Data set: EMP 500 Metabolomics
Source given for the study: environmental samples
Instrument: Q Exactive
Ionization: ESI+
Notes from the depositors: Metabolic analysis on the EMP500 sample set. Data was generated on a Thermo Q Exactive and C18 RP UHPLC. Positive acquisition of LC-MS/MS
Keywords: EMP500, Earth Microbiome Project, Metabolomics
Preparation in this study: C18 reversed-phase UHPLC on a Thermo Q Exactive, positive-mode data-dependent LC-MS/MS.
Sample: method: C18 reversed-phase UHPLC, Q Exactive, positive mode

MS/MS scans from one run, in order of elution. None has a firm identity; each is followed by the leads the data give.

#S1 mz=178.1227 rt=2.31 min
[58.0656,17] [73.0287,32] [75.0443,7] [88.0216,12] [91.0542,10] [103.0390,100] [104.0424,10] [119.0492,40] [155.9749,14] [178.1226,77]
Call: C11H16NO+; most likely C11H16NO as [M]+. No structure assigned. Some main peaks are unassigned, so the spectrum may be mixed.

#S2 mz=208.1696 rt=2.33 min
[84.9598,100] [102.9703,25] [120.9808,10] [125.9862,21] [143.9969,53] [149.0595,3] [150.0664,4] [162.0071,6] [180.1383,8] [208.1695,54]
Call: Ion formula probably C13H22NO+. This ion alone may not settle the call. Some main peaks are unassigned, so the spectrum may be mixed.

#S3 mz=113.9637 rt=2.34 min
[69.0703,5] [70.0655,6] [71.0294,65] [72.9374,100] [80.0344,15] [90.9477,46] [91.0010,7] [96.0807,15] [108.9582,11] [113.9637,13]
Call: Probably not a sample metabolite as such: iron adduct ion, FeC2H4NO+.

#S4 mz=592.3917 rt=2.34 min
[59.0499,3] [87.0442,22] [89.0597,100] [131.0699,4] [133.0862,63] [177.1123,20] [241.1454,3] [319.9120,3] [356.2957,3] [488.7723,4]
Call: C26H58NO13+; most likely C26H54O13 as [M+NH4]+. No structure assigned. Likely class: Organooxygen compounds.
Chance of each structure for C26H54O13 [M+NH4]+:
CCOCCOCCOCCOCCOCCOCCOCCOCCOCCOCCOCCOCCO 0.43
OCCOCCOCCOCCOCCOCCCCOCCOCCOCCOCCOCCOCCO 0.05
other 0.52
Peak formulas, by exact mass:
m/z 87.0442 C4H7O2+
m/z 89.0597 C4H9O2+
m/z 131.0699 C6H11O3+
m/z 133.0862 C6H13O3+
m/z 177.1123 C8H17O4+

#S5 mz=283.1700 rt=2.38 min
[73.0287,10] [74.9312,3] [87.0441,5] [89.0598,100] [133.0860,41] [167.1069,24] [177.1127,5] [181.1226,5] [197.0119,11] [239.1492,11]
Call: Small ions: 133.0860 C6H13O3+, 89.0598 C4H9O2+, 73.0287 C3H5O2+. Commonly read as 133.0860 (polyethylene glycol unit), 89.0598 (polyethylene glycol unit), though other structures fit.

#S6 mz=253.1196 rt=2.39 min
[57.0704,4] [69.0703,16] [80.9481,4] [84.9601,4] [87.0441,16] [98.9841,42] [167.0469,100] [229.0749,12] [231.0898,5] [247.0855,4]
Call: Ion formula probably C10H22O5P+.
Chance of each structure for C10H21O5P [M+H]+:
CC(C)(CO)COP1(=O)OCC(C)(C)CO1 (in silico) 0.14
CCC(OP1(=O)OCC(C)(C)CO1)C(C)O 0.07
other 0.79
Peak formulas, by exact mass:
m/z 57.0704 C4H9+
m/z 69.0703 C5H9+
m/z 87.0441 C4H7O2+
m/z 98.9841 H4O4P+
m/z 167.0469 C5H12O4P+

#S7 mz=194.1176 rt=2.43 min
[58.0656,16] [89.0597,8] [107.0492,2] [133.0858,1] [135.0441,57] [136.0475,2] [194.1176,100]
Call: C11H16NO2+; most likely C11H16NO2 as [M]+. No structure assigned.
Chance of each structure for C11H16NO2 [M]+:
(4-carboxyphenyl)methyl-trimethylazanium, C[N+](C)(C)Cc1ccc(C(=O)O)cc1 0.57
(3-carboxyphenyl)methyl-trimethylazanium, C[N+](C)(C)Cc1cccc(C(=O)O)c1 0.06
other 0.37
Peak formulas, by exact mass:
m/z 58.0656 C3H8N+
m/z 135.0441 C8H7O2+
m/z 194.1176 C11H16NO2+ (precursor)

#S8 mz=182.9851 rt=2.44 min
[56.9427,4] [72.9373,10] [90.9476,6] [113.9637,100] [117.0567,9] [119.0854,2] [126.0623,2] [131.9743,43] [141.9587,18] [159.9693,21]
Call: Reads as inorganic or metal-containing ion.

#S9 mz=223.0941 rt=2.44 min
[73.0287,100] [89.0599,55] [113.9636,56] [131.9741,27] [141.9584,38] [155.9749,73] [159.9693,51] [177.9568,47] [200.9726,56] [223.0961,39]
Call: Ion formula probably C10H16NaO4+. A better scan would help confirm this. Some main peaks are unassigned, so the spectrum may be mixed.

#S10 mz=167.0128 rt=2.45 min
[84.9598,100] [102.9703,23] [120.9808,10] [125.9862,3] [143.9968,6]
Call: Reads as inorganic or metal-containing ion.

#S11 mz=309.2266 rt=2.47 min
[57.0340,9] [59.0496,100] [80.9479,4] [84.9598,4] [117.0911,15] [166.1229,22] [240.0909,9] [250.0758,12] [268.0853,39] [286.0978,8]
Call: Tentatively PPG (5), CC(O)COC(C)COC(C)COC(C)COC(C)CO (C15H32O6, [M+H]+). Likely class: Organooxygen compounds.
Chance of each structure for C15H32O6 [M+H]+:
PPG (5), CC(O)COC(C)COC(C)COC(C)COC(C)CO 0.57
CC(O)COC(C)COCC(C)OCC(C)OCC(C)O 0.20
CC(O)COCC(C)OC(C)COCC(C)OC(C)CO 0.04
other 0.19
Peak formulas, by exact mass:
m/z 57.0340 C3H5O+
m/z 59.0496 C3H7O+
m/z 117.0911 C6H13O2+

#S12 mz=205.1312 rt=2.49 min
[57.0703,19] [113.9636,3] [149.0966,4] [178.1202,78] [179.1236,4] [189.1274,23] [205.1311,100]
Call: Ion formula probably C10H18N2NaO+. A better scan would help confirm this.
Peak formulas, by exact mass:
m/z 57.0703 C4H9+
m/z 149.0966 C10H13O+
m/z 178.1202 C9H17NNaO+
m/z 205.1311 C10H18N2NaO+ (precursor)

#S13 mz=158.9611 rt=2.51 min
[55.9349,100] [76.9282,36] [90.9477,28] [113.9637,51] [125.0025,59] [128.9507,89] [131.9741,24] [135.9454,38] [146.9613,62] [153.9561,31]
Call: Reads as inorganic or metal-containing ion.

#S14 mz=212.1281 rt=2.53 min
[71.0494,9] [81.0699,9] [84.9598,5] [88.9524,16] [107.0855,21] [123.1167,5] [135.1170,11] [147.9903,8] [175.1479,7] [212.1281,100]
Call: Ion formula probably C11H18NO3+.
Peak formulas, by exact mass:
m/z 71.0494 C4H7O+
m/z 81.0699 C6H9+
m/z 107.0855 C8H11+
m/z 123.1167 C9H15+
m/z 135.1170 C10H15+
m/z 212.1281 C11H18NO3+ (precursor)

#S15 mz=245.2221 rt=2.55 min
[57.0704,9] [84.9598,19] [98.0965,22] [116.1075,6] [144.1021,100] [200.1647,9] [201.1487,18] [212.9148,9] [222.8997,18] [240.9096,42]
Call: Ion formula probably C13H29N2O2+.
Peak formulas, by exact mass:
m/z 57.0704 C4H9+
m/z 98.0965 C6H12N+
m/z 116.1075 C6H14NO+
m/z 144.1021 C7H14NO2+
m/z 200.1647 C11H22NO2+
